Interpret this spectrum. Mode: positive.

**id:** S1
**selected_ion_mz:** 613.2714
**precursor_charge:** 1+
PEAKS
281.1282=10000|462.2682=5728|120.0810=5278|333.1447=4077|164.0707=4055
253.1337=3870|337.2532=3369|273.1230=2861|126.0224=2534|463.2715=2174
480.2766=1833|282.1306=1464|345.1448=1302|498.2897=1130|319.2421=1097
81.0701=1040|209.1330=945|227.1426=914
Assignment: By mass alone: 120.0810 C8H10N+, 81.0701 C6H9+. No formula scored well. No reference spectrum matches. Observed at 267 s.

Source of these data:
Organism or sample type: Mus musculus
MS platform: Q Exactive
Study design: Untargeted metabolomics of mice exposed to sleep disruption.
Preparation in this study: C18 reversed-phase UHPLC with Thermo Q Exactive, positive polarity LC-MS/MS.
Sample metadata: strain: C57BL/6N; treatment: sleep disruption (group not specified); method: C18 reversed-phase UHPLC, positive mode, Q Exactive
Data set: ONR MouseStudy
Repository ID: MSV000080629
